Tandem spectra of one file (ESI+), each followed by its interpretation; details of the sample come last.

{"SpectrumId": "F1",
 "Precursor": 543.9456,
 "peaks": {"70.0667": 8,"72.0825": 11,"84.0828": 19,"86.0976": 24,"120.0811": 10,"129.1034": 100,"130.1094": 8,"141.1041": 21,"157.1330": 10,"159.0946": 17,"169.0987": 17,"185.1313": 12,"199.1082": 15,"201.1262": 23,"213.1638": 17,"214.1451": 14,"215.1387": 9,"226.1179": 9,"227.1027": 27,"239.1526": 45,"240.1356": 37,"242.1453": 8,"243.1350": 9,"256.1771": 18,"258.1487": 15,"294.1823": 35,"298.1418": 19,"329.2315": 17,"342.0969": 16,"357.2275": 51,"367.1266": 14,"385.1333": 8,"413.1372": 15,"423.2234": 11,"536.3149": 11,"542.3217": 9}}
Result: Low-mass fragments fit 120.0811 C8H10N+. It comes off at 3.4 min.

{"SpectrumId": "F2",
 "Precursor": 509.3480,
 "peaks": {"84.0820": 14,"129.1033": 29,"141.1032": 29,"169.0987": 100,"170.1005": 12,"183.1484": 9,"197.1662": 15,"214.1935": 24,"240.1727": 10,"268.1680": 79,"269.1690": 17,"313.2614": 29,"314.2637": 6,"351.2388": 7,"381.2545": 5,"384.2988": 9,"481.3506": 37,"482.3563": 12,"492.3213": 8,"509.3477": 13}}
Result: Low-mass fragments fit 141.1032 C7H13N2O+. It comes off at 3.4 min.

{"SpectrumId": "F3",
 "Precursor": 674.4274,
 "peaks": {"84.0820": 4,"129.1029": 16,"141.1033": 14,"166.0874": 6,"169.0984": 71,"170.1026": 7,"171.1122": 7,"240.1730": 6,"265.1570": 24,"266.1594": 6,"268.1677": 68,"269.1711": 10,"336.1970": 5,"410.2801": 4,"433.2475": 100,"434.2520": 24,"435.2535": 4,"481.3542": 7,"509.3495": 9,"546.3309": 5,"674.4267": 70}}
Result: Low-mass fragments fit 166.0874 C9H12NO2+, 141.1033 C7H13N2O+. It comes off at 3.4 min.

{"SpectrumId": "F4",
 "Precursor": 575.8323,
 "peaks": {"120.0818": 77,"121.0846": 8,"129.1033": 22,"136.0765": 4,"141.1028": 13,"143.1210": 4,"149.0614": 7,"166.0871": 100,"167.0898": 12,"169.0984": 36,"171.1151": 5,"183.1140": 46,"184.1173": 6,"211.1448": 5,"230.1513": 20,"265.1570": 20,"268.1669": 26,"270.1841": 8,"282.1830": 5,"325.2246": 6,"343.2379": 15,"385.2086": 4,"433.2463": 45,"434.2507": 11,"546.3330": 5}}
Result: Low-mass fragments fit 166.0871 C9H12NO2+, 141.1028 C7H13N2O+, 120.0818 C8H10N+. It comes off at 3.4 min.

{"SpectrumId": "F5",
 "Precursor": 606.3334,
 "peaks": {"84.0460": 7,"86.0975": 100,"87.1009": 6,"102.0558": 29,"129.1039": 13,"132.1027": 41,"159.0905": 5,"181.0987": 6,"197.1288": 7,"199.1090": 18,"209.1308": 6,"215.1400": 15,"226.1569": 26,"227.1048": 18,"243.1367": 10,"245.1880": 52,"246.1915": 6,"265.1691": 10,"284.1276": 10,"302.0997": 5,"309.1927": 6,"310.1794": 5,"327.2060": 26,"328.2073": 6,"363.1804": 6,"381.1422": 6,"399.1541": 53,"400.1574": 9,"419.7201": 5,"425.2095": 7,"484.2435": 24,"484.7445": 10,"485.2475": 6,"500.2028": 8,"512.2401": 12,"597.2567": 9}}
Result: Low-mass fragments fit 132.1027 C6H14NO2+, 102.0558 C4H8NO2+. It comes off at 3.5 min.

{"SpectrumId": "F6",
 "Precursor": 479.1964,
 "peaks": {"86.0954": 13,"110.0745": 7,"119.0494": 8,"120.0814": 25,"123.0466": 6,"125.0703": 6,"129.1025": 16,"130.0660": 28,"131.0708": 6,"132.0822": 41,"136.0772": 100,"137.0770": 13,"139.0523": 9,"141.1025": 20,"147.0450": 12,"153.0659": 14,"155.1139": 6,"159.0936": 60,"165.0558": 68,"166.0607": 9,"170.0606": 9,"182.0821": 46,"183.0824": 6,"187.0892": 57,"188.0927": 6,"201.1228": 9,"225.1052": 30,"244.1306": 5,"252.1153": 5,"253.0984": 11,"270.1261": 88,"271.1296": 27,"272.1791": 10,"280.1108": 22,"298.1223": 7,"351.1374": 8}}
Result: Low-mass fragments fit 141.1025 C7H13N2O+, 130.0660 C9H8N+, 120.0814 C8H10N+. It comes off at 3.5 min.

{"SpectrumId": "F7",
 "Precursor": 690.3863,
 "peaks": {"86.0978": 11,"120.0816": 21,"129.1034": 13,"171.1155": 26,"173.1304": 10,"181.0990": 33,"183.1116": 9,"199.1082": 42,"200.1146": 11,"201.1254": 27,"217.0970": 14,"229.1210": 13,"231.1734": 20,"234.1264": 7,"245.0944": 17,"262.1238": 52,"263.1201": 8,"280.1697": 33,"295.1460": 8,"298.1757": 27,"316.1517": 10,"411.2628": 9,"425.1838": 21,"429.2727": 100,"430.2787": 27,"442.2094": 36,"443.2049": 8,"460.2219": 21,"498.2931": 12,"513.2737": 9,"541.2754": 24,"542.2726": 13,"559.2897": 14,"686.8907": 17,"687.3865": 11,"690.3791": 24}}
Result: Low-mass fragments fit 120.0816 C8H10N+. It comes off at 3.5 min.

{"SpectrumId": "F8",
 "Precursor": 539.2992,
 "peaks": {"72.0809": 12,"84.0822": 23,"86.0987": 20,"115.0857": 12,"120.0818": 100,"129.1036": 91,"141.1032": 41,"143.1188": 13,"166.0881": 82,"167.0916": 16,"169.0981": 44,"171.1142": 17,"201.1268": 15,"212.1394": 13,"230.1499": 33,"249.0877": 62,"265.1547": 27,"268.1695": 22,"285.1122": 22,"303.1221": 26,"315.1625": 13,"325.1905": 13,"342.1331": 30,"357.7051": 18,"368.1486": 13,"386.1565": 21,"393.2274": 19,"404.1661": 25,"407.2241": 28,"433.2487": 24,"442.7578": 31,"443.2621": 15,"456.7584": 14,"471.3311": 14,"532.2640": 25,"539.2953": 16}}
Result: Low-mass fragments fit 143.1188 C7H15N2O+, 141.1032 C7H13N2O+, 120.0818 C8H10N+, 72.0809 C4H10N+. It comes off at 3.6 min.

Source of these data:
Sample origin: Homo sapiens
Acquired on: maXis
Study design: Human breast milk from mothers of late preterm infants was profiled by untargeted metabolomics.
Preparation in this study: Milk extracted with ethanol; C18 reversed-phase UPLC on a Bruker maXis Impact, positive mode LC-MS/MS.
This injection: material: breast milk; method: C18 RP-UPLC, positive mode, Bruker maXis Impact; clinical group: healthy; extract: ethanol
Keywords: SEED, untargeted metabolomics, human breast milk
Repository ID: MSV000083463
